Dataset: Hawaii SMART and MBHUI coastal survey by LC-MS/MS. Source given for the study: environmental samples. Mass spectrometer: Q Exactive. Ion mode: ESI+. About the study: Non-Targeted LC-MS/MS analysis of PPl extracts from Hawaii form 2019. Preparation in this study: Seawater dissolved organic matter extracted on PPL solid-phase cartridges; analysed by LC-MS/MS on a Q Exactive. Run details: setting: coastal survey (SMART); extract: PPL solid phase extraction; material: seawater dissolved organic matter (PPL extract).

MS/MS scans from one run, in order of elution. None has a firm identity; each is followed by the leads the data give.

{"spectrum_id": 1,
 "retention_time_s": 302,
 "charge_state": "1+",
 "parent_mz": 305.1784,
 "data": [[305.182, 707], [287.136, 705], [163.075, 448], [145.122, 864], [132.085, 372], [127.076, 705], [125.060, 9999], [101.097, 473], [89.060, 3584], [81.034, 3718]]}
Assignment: By mass alone: 145.122 C8H17O2+, 127.076 C7H11O2+, 89.060 C4H9O2+. Possible markers: 89.060 (polyethylene glycol unit).

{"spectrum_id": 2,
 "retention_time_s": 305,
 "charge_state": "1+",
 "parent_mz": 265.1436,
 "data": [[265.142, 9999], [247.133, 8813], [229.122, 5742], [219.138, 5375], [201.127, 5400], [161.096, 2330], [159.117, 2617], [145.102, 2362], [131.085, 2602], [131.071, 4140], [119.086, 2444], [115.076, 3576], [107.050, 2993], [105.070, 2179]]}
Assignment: Precursor loses H2O to 247.133, 2 H2O to 229.122, CH2O2 to 219.138, CH2O2 + H2O to 201.127. Tentative formulas, best first: C15H21O4+ (score 0.95, explains 73%). Under C15H21O4+: main product ions: 247.133 C15H19O3+, 229.122 C15H17O2+, 219.138 C14H19O2+, 201.127 C14H17O+, 161.096 C11H13O+, 159.117 C12H15+, 145.102 C11H13+, 131.085 C10H11+, 131.071 C6H11O3+, 119.086 C9H11+, 115.076 C6H11O2+, 107.050 C7H7O+, 105.070 C8H9+. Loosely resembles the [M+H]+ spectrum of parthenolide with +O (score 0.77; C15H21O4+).

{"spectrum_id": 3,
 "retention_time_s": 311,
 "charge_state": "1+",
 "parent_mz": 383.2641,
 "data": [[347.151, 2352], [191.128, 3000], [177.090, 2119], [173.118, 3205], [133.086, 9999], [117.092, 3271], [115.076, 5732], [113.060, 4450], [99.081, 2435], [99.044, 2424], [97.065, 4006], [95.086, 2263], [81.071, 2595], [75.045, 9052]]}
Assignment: C18H39O8+; most likely C18H38O8 as [M+H]+. No structure assigned. Confidence 0.80.
Fragment ions: 75.045: C3H7O2+; 81.071: C6H9+; 95.086: C7H11+; 97.065: C6H9O+; 99.044: C5H7O2+; 99.081: C6H11O+; 113.060: C6H9O2+; 115.076: C6H11O2+; 117.092: C6H13O2+; 133.086: C6H13O3+; 173.118: C9H17O3+; 191.128: C9H19O4+

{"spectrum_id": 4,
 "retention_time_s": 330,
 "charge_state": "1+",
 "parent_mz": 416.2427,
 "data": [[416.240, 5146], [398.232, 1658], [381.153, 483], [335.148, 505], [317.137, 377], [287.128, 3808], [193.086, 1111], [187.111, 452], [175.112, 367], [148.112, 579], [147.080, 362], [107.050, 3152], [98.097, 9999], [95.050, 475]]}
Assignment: Precursor loses H2O to 398.232. By mass alone: 148.112 C10H14N+, 107.050 C7H7O+, 98.097 C6H12N+.

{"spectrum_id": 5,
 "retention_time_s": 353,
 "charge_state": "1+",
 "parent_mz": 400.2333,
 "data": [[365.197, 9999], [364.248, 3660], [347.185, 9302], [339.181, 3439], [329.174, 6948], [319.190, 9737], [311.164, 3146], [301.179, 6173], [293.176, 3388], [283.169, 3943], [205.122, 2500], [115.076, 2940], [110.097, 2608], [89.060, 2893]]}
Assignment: Precursor loses H2O + NH3 to 365.197. By mass alone: 115.076 C6H11O2+, 110.097 C7H12N+, 89.060 C4H9O2+. Possible markers: 89.060 (polyethylene glycol unit).

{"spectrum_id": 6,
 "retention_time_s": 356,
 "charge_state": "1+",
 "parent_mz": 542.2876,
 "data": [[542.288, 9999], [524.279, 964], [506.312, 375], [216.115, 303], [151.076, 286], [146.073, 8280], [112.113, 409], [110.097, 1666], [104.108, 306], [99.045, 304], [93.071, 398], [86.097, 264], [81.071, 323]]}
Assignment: Precursor loses H2O to 524.279. By mass alone: 110.097 C7H12N+. Tentative formulas, best first: C28H45ClNO7+ (score 0.09, explains 92%).

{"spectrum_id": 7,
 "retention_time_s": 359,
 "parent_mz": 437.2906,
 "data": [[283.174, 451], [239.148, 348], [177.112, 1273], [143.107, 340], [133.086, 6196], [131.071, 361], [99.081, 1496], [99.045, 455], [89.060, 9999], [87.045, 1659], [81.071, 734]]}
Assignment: Tentative formulas, best first: C25H41O6+ (score 0.54, explains 79%). Under C25H41O6+: fragments: 99.081 C6H11O+, 99.045 C5H7O2+, 87.045 C4H7O2+, 81.071 C6H9+.

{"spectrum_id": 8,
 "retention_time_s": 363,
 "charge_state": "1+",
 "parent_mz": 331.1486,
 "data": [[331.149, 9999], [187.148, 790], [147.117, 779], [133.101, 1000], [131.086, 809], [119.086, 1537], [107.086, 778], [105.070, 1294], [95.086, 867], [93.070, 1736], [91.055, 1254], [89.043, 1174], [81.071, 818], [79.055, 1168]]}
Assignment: By mass alone: 147.117 C11H15+, 133.101 C10H13+, 131.086 C10H11+, 119.086 C9H11+, 107.086 C8H11+, 105.070 C8H9+, 95.086 C7H11+, 93.070 C7H9+, 91.055 C7H7+, 81.071 C6H9+, 79.055 C6H7+. Possible markers: 91.055 (benzyl or tropylium).

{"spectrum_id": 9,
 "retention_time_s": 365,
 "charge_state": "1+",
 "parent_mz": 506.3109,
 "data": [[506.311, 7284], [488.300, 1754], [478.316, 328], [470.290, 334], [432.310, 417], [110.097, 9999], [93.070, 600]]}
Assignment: Ion formula probably C28H44NO7+. Confidence 0.86.
Fragment ions: 93.070: C7H9+; 110.097: C7H12N+; 506.311: C28H44NO7+ precursor

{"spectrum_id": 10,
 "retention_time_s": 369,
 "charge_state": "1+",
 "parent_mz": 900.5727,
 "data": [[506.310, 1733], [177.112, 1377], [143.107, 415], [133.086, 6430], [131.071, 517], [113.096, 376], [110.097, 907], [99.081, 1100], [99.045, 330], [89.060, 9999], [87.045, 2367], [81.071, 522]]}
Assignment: Ion formula probably C40H86NO20+. Confidence 0.51.
Fragment ions: 81.071: C6H9+; 87.045: C4H7O2+; 89.060: C4H9O2+; 99.081: C6H11O+; 131.071: C6H11O3+; 133.086: C6H13O3+; 143.107: C8H15O2+; 177.112: C8H17O4+

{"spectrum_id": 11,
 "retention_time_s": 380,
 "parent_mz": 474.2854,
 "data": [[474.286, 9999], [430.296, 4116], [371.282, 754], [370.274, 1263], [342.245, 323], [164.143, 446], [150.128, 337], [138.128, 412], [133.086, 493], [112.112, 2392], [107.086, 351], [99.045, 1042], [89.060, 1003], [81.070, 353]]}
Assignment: Ion formula probably C27H40NO6+. Confidence 0.60.
Fragment ions: 81.070: C6H9+; 99.045: C5H7O2+; 107.086: C8H11+; 112.112: C7H14N+; 138.128: C9H16N+; 150.128: C10H16N+; 164.143: C11H18N+; 342.245: C22H32NO2+; 370.274: C24H36NO2+; 430.296: C26H40NO4+ (CO2 lost); 474.286: C27H40NO6+ precursor

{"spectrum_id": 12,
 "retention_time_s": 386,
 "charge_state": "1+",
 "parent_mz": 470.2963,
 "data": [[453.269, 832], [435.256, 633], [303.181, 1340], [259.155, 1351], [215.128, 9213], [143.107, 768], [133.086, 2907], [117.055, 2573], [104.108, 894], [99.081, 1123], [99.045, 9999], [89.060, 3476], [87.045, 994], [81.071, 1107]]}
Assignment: C21H44NO10+; most likely C21H40O10 as [M+NH4]+. No structure assigned. Confidence 0.87.
Fragment ions: 81.071: C6H9+; 87.045: C4H7O2+; 89.060: C4H9O2+; 99.045: C5H7O2+; 99.081: C6H11O+; 117.055: C5H9O3+; 133.086: C6H13O3+; 143.107: C8H15O2+; 215.128: C11H19O4+

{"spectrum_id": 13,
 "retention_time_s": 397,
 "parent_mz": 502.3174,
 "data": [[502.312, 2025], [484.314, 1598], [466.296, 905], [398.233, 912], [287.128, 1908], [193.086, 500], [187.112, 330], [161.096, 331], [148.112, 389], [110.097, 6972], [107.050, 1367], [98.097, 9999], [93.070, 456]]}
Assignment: C29H44NO6+; most likely C29H43NO6 as [M+H]+. No structure assigned. Confidence 0.77.
Fragment ions: 93.070: C7H9+; 98.097: C6H12N+; 107.050: C7H7O+; 110.097: C7H12N+; 193.086: C11H13O3+; 287.128: C17H19O4+; 398.233: C24H32NO4+; 466.296: C29H40NO4+ (2 H2O lost); 502.312: C29H44NO6+ precursor

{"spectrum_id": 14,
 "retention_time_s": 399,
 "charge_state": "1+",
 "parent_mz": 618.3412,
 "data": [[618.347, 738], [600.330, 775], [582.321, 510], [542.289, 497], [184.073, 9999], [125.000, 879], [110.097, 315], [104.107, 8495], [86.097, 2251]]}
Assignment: C30H53NO10P+; most likely C30H52NO10P as [M+H]+. No structure assigned. Confidence 0.74.
Fragment ions: 86.097: C5H12N+; 104.107: C5H14NO+; 125.000: C2H6O4P+; 184.073: C5H15NO4P+; 542.289: C27H45NO8P+ (C3H8O2 lost); 582.321: C30H49NO8P+ (2 H2O lost); 600.330: C30H51NO9P+ (H2O lost); 618.347: C30H53NO10P+ precursor

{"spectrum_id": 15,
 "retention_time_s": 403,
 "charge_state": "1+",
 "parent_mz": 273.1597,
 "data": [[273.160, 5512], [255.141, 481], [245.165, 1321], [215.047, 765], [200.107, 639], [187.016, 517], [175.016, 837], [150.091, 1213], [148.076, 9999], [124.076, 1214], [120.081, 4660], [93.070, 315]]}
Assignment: Ion formula probably C16H21N2O2+. This spectrum alone may not be enough to confirm it. Confidence 0.54.
Fragment ions: 120.081: C8H10N+; 124.076: C7H10NO+; 148.076: C9H10NO+; 150.091: C9H12NO+; 200.107: C13H14NO+ (C3H7NO lost); 245.165: C15H21N2O+ (CO lost); 273.160: C16H21N2O2+ precursor
